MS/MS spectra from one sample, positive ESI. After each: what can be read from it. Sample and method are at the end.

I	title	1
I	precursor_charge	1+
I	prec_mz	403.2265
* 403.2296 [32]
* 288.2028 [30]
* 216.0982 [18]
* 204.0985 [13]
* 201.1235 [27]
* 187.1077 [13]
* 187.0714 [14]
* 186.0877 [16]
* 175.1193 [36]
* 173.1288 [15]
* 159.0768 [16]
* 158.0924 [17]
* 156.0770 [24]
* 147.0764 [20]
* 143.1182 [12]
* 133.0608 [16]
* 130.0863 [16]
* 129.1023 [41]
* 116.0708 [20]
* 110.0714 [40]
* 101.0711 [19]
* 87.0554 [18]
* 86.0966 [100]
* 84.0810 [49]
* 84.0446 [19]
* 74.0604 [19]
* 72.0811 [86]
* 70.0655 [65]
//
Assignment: Ion C16H31N6O6+, likely [M+H]+ of C16H30N6O6; structure open. Likely class: Polypeptides. Eluted at 0.4 min.
Structure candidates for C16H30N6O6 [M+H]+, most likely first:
Asp-Ile-Arg, CCC(C)C(NC(=O)C(N)CC(=O)O)C(=O)NC(CCCN=C(N)N)C(=O)O 0.07
aspartylleucylarginine, CC(C)CC(NC(=O)C(N)CC(=O)O)C(=O)NC(CCCN=C(N)N)C(=O)O 0.03
something else 0.90
Annotated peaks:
403.2296 C16H31N6O6+ precursor
288.2028 C12H26N5O3+
216.0982 C8H14N3O4+
204.0985 C7H14N3O4+
201.1235 C9H17N2O3+
187.1077 C8H15N2O3+
187.0714 C7H11N2O4+
186.0877 C7H12N3O3+
175.1193 C6H15N4O2+
173.1288 C8H17N2O2+
159.0768 C6H11N2O3+
158.0924 C6H12N3O2+
156.0770 C6H10N3O2+
147.0764 C5H11N2O3+
143.1182 C7H15N2O+
133.0608 C4H9N2O3+
130.0863 C6H12NO2+
116.0708 C5H10NO2+
110.0714 C5H8N3+
101.0711 C4H9N2O+
87.0554 C3H7N2O+
86.0966 C5H12N+
84.0810 C5H10N+
84.0446 C4H6NO+
74.0604 C3H8NO+
72.0811 C4H10N+
70.0655 C4H8N+

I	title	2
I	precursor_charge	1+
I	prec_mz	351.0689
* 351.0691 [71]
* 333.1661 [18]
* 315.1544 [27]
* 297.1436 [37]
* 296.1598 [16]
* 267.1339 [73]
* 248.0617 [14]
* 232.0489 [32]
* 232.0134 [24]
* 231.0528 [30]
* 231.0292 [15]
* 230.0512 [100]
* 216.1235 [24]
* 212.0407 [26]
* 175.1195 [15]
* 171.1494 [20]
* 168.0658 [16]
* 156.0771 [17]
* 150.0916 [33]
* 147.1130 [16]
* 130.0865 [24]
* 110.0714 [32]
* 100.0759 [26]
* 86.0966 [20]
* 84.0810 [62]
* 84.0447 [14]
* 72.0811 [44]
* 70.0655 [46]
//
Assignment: Small ions: 147.1130 C6H15N2O2+, 86.0966 C5H12N+, 84.0810 C5H10N+, 84.0447 C4H6NO+, 72.0811 C4H10N+, 70.0655 C4H8N+. Often a marker: 86.0966 (leucine or isoleucine immonium), 84.0810 (lysine or pipecolate immonium), 70.0655 (proline immonium); isomers are possible. Eluted at 0.3 min.

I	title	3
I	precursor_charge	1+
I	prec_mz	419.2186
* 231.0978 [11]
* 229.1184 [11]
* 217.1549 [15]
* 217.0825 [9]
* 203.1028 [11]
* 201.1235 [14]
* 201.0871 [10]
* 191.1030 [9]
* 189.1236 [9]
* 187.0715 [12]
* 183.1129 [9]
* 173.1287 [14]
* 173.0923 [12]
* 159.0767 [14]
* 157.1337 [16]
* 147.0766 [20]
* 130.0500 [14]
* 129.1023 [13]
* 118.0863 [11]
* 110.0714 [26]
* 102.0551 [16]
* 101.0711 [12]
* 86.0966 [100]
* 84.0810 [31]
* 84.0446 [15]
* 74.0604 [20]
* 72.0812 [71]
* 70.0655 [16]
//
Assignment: Small ions: 147.0766 C5H11N2O3+, 130.0500 C5H8NO3+, 118.0863 C5H12NO2+, 102.0551 C4H8NO2+, 101.0711 C4H9N2O+, 86.0966 C5H12N+, 84.0810 C5H10N+, 84.0446 C4H6NO+, 74.0604 C3H8NO+, 72.0812 C4H10N+, 70.0655 C4H8N+. Often a marker: 86.0966 (leucine or isoleucine immonium), 84.0810 (lysine or pipecolate immonium), 84.0446 (glutamate or glutamine fragment); isomers are possible. Ranked ion formulas (unconfirmed): C22H31N2O6+, score 0.23. Eluted at 0.5 min.

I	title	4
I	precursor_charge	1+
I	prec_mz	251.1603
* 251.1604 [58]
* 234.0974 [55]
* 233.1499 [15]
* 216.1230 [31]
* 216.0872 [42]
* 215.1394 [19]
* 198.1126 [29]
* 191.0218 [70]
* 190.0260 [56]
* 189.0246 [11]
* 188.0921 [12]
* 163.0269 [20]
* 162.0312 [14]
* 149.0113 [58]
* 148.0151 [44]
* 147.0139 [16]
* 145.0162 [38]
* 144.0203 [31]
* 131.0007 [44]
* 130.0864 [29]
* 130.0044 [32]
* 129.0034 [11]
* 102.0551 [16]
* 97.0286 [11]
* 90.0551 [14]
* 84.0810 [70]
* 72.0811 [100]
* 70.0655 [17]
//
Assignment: Ion C10H23N2O5+, likely [M+H]+ of C10H22N2O5; structure open. Some main peaks are unassigned, so the spectrum may be mixed. Eluted at 0.2 min.

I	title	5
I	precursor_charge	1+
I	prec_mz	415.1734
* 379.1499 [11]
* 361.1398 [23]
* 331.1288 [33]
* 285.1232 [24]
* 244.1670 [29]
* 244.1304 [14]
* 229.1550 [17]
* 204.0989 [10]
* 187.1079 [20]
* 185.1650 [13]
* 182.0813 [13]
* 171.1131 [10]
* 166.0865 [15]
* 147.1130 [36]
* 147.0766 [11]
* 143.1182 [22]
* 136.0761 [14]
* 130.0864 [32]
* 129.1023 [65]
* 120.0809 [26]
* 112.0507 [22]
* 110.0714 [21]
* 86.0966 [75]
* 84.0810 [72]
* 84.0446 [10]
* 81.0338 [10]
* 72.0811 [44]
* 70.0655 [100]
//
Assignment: Small ions: 147.1130 C6H15N2O2+, 86.0966 C5H12N+, 84.0810 C5H10N+, 84.0446 C4H6NO+, 72.0811 C4H10N+, 70.0655 C4H8N+. Often a marker: 86.0966 (leucine or isoleucine immonium), 84.0810 (lysine or pipecolate immonium), 70.0655 (proline immonium); isomers are possible. Eluted at 0.5 min.

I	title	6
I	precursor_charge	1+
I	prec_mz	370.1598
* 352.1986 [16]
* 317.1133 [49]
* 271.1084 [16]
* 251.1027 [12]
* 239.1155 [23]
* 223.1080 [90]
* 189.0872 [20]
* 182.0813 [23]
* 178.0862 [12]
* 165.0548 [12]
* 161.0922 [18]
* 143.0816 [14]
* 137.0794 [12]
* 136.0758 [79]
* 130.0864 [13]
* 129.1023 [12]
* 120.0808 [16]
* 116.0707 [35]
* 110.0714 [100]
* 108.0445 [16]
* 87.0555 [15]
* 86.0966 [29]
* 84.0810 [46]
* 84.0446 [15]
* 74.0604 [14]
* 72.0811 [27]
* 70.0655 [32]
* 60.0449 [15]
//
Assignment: Tentatively Ser-Thr-Tyr, CC(O)C(NC(=O)C(N)CO)C(=O)NC(Cc1ccc(O)cc1)C(=O)O or a related isomer (C16H23N3O7, [M+H]+). Eluted at 0.5 min.
Annotated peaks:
317.1133 C16H17N2O5+ (2 H2O + NH3 lost)
271.1084 C15H15N2O3+ (CH9NO4 lost)
251.1027 C12H15N2O4+
239.1155 C12H17NO4+•
223.1080 C11H15N2O3+
189.0872 C7H13N2O4+
182.0813 C9H12NO3+
178.0862 C10H12NO2+
165.0548 C9H9O3+
161.0922 C6H13N2O3+
143.0816 C6H11N2O2+
136.0758 C8H10NO+
130.0864 C6H12NO2+
116.0707 C5H10NO2+
110.0714 C5H8N3+
108.0445 C6H6NO+
87.0555 C3H7N2O+
86.0966 C5H12N+
84.0810 C5H10N+
84.0446 C4H6NO+
74.0604 C3H8NO+
72.0811 C4H10N+
70.0655 C4H8N+
60.0449 C2H6NO+

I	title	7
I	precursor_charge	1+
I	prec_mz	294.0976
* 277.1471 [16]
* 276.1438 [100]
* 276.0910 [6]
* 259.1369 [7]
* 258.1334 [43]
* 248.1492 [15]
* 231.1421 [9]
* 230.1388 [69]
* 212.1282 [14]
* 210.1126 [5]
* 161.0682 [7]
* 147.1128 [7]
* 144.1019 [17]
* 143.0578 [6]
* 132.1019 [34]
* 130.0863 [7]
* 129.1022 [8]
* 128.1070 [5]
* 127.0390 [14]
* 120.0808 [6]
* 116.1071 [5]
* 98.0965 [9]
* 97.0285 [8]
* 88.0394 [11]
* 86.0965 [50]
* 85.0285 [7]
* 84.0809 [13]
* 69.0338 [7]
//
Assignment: Best ion formula, uncertain: C14H16NO6+. The call may need more than this one scan. Some main peaks are unassigned, so the spectrum may be mixed. Eluted at 0.4 min.

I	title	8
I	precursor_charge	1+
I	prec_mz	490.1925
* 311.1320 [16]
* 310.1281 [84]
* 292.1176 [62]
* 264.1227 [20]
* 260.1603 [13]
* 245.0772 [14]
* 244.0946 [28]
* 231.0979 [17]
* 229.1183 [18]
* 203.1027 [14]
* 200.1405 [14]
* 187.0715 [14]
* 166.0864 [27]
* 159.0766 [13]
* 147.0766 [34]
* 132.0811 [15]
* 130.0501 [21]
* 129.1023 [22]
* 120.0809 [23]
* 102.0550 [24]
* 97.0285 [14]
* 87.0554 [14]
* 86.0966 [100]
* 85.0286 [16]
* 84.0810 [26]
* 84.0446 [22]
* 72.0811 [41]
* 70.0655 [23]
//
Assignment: Ion C21H32NO12+, likely [M+H]+ of C21H31NO12; structure open. This scan alone may not settle the call. Eluted at 0.6 min.
Structure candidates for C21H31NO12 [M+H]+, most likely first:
O=C(O)C(Cc1ccccc1)NCC1(O)OCC(O)C(OC2OC(CO)C(O)C(O)C2O)C1O 0.14
O=C(O)C(Cc1ccccc1)NCC1(O)OC(CO)C(OC2OC(CO)C(O)C(O)C2O)C1O (in silico) 0.04
something else 0.82
Annotated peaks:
310.1281 C15H20NO6+
292.1176 C15H18NO5+
264.1227 C14H18NO4+
244.0946 C11H16O6+•
166.0864 C9H12NO2+
132.0811 C9H10N+
130.0501 C5H8NO3+
102.0550 C4H8NO2+
97.0285 C5H5O2+
86.0966 C5H12N+
85.0286 C4H5O2+
84.0810 C5H10N+
84.0446 C4H6NO+
72.0811 C4H10N+
70.0655 C4H8N+

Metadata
Organism or sample type: Mus musculus
MS platform: QExactive
Study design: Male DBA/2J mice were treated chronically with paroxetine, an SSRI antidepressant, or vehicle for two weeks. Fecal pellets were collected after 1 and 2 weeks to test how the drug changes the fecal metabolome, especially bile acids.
Sample: time: 2 weeks; strain: DBA/2J; material: feces
Data set: Mouse Paroxetine administration
